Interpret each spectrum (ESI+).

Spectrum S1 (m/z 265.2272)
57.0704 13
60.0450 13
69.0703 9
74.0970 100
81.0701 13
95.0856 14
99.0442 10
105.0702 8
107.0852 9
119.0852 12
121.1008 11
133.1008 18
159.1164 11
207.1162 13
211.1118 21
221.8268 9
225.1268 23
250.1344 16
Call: Small ions: 119.0852 C9H11+, 107.0852 C8H11+, 105.0702 C8H9+, 95.0856 C7H11+, 81.0701 C6H9+, 69.0703 C5H9+, 57.0704 C4H9+. No confident formula. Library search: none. RT = 268 s

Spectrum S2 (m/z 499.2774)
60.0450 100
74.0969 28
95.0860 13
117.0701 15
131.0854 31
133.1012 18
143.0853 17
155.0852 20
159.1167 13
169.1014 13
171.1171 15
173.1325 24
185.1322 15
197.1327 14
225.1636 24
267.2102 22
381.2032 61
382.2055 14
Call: Small ions: 171.1171 C13H15+, 169.1014 C13H13+, 155.0852 C12H11+, 143.0853 C11H11+, 117.0701 C9H9+, 95.0860 C7H11+, 74.0969 C4H12N+. No confident formula. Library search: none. RT = 306 s

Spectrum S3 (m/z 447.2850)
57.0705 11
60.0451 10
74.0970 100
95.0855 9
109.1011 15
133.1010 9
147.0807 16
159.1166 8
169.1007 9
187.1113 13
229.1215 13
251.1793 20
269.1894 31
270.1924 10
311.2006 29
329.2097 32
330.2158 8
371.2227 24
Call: Ion formula probably C25H39N2O5+. RT = 296 s.
Structure candidates for C25H38N2O5 [M+H]+, most likely first: CC(=O)OC1CCC2(C)C(=CCC3C2CCC2(C)C3CC(C(C)[N+](=O)[O-])C2C(C)=NO)C1 (13%); none of these (87%)
Assigned peaks: 57.0705 C4H9+; 60.0451 C2H6NO+; 74.0970 C4H12N+; 95.0855 C7H11+; 109.1011 C8H13+; 147.0807 C10H11O+; 169.1007 C13H13+; 187.1113 C13H15O+; 229.1215 C15H17O2+; 251.1793 C19H23+; 269.1894 C19H25O+; 311.2006 C21H27O2+; 371.2227 C23H31O4+ loss of C2H8N2O

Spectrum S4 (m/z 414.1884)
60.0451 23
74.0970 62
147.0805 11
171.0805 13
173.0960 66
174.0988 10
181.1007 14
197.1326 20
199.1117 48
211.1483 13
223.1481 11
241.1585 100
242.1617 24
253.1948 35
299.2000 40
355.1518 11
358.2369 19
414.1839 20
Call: No confident formula. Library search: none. RT = 289 s

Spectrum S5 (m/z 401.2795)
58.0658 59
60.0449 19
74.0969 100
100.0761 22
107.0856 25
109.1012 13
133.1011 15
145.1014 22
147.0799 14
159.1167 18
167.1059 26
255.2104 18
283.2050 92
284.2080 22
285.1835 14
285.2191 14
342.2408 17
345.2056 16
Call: Ion formula probably C24H37N2O3+. Another ion of the same compound would help confirm this. RT = 297 s.
Assigned peaks: 58.0658 C3H8N+; 60.0449 C2H6NO+; 74.0969 C4H12N+; 100.0761 C5H10NO+; 107.0856 C8H11+; 109.1012 C8H13+; 147.0799 C10H11O+; 167.1059 C10H15O2+; 255.2104 C19H27+; 283.2050 C20H27O+

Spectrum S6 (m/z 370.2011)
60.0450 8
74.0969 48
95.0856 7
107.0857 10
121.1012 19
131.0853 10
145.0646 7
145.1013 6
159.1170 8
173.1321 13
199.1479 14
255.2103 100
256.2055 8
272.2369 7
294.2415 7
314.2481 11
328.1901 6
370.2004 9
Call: Composition C22H28NO4+; not identified further. A better scan would help confirm this. RT = 285 s.
Assigned peaks: 60.0450 C2H6NO+; 74.0969 C4H12N+; 95.0856 C7H11+; 107.0857 C8H11+; 145.0646 C10H9O+; 199.1479 C15H19+; 255.2103 C19H27+; 256.2055 C18H26N+; 328.1901 C20H26NO3+ loss of C2H2O; 370.2004 C22H28NO4+ precursor

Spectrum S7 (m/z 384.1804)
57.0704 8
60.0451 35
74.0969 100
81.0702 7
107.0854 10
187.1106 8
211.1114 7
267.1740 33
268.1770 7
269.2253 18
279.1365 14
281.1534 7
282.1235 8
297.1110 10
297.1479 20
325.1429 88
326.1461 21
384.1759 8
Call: Ion formula probably C22H26NO5+. Another ion of the same compound would help confirm this. RT = 316 s.
Assigned peaks: 57.0704 C4H9+; 60.0451 C2H6NO+; 74.0969 C4H12N+; 81.0702 C6H9+; 107.0854 C8H11+; 211.1114 C15H15O+; 267.1740 C19H23O+; 281.1534 C19H21O2+; 297.1479 C19H21O3+ loss of C3H5NO2; 325.1429 C20H21O4+ loss of C2H5NO

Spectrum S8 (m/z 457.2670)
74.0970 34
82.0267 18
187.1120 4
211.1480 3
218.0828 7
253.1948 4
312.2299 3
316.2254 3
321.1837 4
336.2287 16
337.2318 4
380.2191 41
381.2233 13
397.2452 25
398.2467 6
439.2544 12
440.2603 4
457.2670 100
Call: Ion formula probably C24H38N2NaO5+. Another ion of the same compound would help confirm this. RT = 263 s.
Assigned peaks: 74.0970 C4H12N+; 82.0267 C2H5NNaO+; 187.1120 C13H15O+; 211.1480 C16H19+; 253.1948 C19H25+; 312.2299 C19H31NNaO+; 316.2254 C18H31NNaO2+; 336.2287 C20H32O4+•; 380.2191 C22H31NNaO3+ loss of C2H7NO2; 397.2452 C22H34N2NaO3+ loss of C2H4O2; 457.2670 C24H38N2NaO5+ precursor

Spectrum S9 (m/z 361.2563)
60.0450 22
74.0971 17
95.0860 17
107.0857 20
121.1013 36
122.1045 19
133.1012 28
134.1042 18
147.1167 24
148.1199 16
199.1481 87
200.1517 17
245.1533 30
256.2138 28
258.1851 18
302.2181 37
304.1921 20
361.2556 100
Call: C22H34NO3+; most likely C22H33NO3 as [M+H]+. No structure assigned. Class: Prenol lipids. What was isolated is the M+1 isotope of that ion. RT = 266 s

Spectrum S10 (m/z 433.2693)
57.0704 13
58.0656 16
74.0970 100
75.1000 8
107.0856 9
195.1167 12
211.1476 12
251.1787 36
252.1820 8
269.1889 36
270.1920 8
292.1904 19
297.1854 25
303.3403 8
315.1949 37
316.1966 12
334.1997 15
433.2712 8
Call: Ion formula probably C24H37N2O5+. Another ion of the same compound would help confirm this. RT = 280 s.
Assigned peaks: 57.0704 C4H9+; 58.0656 C3H8N+; 74.0970 C4H12N+; 107.0856 C8H11+; 195.1167 C15H15+; 211.1476 C16H19+; 251.1787 C19H23+; 292.1904 C17H26NO3+; 297.1854 C20H25O2+; 315.1949 C20H27O3+; 433.2712 C24H37N2O5+ precursor

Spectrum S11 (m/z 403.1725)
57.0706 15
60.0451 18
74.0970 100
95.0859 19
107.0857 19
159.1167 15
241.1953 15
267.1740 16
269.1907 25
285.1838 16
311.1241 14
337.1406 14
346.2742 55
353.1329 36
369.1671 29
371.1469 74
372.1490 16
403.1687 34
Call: Ion formula probably C20H28NaO7+. RT = 316 s.
Assigned peaks: 57.0706 C4H9+; 95.0859 C7H11+; 107.0857 C8H11+; 241.1953 C18H25+; 267.1740 C19H23O+; 371.1469 C19H24NaO6+ loss of CH4O; 403.1687 C20H28NaO7+ precursor

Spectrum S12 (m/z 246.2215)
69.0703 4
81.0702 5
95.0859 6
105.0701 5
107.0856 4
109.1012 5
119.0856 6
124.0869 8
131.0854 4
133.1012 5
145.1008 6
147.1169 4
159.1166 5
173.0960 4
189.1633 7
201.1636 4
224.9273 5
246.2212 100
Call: Composition C17H28N+; not identified further. RT = 292 s.
Assigned peaks: 69.0703 C5H9+; 81.0702 C6H9+; 95.0859 C7H11+; 105.0701 C8H9+; 107.0856 C8H11+; 109.1012 C8H13+; 119.0856 C9H11+; 189.1633 C14H21+ loss of C3H7N; 201.1636 C15H21+ loss of C2H7N; 246.2212 C17H28N+ precursor

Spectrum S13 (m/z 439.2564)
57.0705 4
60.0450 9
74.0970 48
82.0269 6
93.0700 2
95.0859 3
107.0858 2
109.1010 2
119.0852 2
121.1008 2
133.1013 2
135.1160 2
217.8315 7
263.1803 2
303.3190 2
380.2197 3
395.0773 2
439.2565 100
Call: Ion formula probably C24H36N2NaO4+. Another ion of the same compound would help confirm this. RT = 274 s.
Assigned peaks: 57.0705 C4H9+; 60.0450 C2H6NO+; 74.0970 C4H12N+; 82.0269 C2H5NNaO+; 95.0859 C7H11+; 107.0858 C8H11+; 109.1010 C8H13+; 263.1803 C20H23+; 380.2197 C22H31NNaO3+ loss of C2H5NO; 439.2565 C24H36N2NaO4+ precursor

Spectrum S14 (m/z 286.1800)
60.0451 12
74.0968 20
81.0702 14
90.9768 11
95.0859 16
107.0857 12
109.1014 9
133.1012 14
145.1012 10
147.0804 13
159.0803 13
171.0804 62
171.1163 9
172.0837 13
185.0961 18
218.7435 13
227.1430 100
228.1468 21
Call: C18H24NO2+; most likely C18H23NO2 as [M+H]+. No structure assigned. RT = 311 s.
Assigned peaks: 60.0451 C2H6NO+; 74.0968 C4H12N+; 81.0702 C6H9+; 95.0859 C7H11+; 107.0857 C8H11+; 109.1014 C8H13+; 147.0804 C10H11O+; 159.0803 C11H11O+; 171.0804 C12H11O+; 171.1163 C13H15+; 185.0961 C13H13O+; 227.1430 C16H19O+ loss of C2H5NO

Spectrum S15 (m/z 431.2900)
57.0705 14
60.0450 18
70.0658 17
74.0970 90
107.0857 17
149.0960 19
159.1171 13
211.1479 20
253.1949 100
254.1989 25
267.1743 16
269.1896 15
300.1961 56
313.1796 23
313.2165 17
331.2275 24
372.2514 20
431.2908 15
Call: Ion formula probably C25H39N2O4+. RT = 275 s.
Assigned peaks: 57.0705 C4H9+; 60.0450 C2H6NO+; 70.0658 C4H8N+; 74.0970 C4H12N+; 107.0857 C8H11+; 149.0960 C10H13O+; 211.1479 C16H19+; 253.1949 C19H25+; 267.1743 C19H23O+; 269.1896 C19H25O+; 300.1961 C19H26NO2+; 313.1796 C20H25O3+; 313.2165 C21H29O2+; 331.2275 C21H31O3+; 431.2908 C25H39N2O4+ precursor

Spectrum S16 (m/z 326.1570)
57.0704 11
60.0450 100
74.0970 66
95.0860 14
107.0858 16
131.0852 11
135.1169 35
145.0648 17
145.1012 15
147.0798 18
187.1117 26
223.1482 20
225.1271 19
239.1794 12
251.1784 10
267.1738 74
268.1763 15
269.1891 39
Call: Small ions: 107.0858 C8H11+, 95.0860 C7H11+, 57.0704 C4H9+. No confident formula. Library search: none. RT = 295 s

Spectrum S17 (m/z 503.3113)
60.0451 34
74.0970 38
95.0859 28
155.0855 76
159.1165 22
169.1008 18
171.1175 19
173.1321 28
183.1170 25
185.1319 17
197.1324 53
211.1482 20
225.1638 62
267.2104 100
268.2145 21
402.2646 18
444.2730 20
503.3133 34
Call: Ion formula probably C28H43N2O6+. Another ion of the same compound would help confirm this. RT = 314 s.
Assigned peaks: 60.0451 C2H6NO+; 74.0970 C4H12N+; 95.0859 C7H11+; 155.0855 C12H11+; 169.1008 C13H13+; 171.1175 C13H15+; 183.1170 C14H15+; 185.1319 C14H17+; 197.1324 C15H17+; 211.1482 C16H19+; 225.1638 C17H21+; 267.2104 C20H27+; 402.2646 C24H36NO4+; 503.3133 C28H43N2O6+ precursor

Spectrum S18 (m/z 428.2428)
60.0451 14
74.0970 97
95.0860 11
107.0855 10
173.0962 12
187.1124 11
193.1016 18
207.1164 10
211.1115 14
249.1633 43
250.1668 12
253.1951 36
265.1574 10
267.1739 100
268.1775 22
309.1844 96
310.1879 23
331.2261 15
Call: Ion formula probably C25H34NO5+. RT = 273 s.
Assigned peaks: 60.0451 C2H6NO+; 74.0970 C4H12N+; 95.0860 C7H11+; 107.0855 C8H11+; 173.0962 C12H13O+; 187.1124 C13H15O+; 193.1016 C15H13+; 207.1164 C16H15+; 211.1115 C15H15O+; 249.1633 C19H21+; 253.1951 C19H25+; 267.1739 C19H23O+; 309.1844 C21H25O2+; 331.2261 C21H31O3+ loss of C4H3NO2

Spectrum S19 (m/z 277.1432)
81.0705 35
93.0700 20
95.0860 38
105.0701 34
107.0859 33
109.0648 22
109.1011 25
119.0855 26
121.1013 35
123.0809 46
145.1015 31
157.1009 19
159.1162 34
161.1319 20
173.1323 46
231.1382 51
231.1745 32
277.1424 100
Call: Ion formula probably C16H21O4+. RT = 290 s.
Assigned peaks: 81.0705 C6H9+; 93.0700 C7H9+; 95.0860 C7H11+; 105.0701 C8H9+; 107.0859 C8H11+; 109.0648 C7H9O+; 109.1011 C8H13+; 119.0855 C9H11+; 123.0809 C8H11O+; 157.1009 C12H13+; 161.1319 C12H17+; 231.1382 C15H19O2+ loss of CH2O2; 277.1424 C16H21O4+ precursor

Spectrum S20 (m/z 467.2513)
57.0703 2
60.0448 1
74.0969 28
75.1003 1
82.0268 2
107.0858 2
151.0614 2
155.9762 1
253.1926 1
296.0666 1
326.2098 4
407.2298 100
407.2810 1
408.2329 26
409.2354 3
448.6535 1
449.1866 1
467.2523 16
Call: Neutral losses: C2H4O2 to 407.2298. Ranked ion formulas (unconfirmed): C25H36N2NaO5+ 0.08. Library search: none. RT = 272 s

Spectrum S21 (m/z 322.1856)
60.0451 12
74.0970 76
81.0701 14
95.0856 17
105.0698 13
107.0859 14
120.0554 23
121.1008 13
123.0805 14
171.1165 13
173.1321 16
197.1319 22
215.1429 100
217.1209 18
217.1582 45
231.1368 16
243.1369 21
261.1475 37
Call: Ion formula probably C14H28NO7+. The call may need more than this one scan. Some main peaks are unassigned, so the spectrum may be mixed. RT = 270 s

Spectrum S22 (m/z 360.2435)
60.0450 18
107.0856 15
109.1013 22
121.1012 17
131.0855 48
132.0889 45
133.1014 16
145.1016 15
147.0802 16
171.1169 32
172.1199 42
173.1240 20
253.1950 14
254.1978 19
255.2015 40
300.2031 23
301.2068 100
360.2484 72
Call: Small ions: 171.1169 C13H15+, 147.0802 C10H11O+, 109.1013 C8H13+, 107.0856 C8H11+. No confident formula. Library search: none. RT = 302 s

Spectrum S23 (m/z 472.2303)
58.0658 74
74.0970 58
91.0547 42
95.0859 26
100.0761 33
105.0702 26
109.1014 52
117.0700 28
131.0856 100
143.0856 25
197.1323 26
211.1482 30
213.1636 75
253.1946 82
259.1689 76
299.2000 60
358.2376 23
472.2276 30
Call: Ion formula probably C24H35NNaO7+. Another ion of the same compound would help confirm this. RT = 309 s.
Assigned peaks: 58.0658 C3H8N+; 74.0970 C4H12N+; 91.0547 C7H7+; 95.0859 C7H11+; 100.0761 C5H10NO+; 105.0702 C8H9+; 109.1014 C8H13+; 117.0700 C9H9+; 143.0856 C11H11+; 197.1323 C15H17+; 211.1482 C16H19+; 213.1636 C16H21+; 253.1946 C19H25+; 259.1689 C17H23O2+; 299.2000 C20H27O2+; 358.2376 C22H32NO3+; 472.2276 C24H35NNaO7+ precursor

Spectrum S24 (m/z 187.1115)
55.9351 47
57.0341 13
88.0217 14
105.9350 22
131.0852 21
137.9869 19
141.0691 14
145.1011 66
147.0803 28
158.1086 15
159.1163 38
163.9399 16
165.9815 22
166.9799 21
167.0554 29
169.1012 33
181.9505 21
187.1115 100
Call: Ion formula probably C13H15O+. RT = 288 s

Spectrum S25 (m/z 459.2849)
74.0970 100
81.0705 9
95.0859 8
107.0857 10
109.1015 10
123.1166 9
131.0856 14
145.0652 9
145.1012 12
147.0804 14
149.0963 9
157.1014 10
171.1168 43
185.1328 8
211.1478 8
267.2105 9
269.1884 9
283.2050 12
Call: Small ions: 171.1168 C13H15+, 157.1014 C12H13+, 149.0963 C10H13O+, 109.1015 C8H13+, 107.0857 C8H11+, 95.0859 C7H11+. No confident formula. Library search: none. RT = 305 s

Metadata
Source given for the study: environmental samples
Mass spectrometer: Q Exactive HF
Preparation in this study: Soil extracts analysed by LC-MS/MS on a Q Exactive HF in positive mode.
Material: forest soil
Setting: forest
Method: positive mode LC-MS/MS, Q Exactive HF
Data set: Tuebingen Forest Soil Meta-Metabolome
Keywords: Soil, Meta-Metabolome
Repository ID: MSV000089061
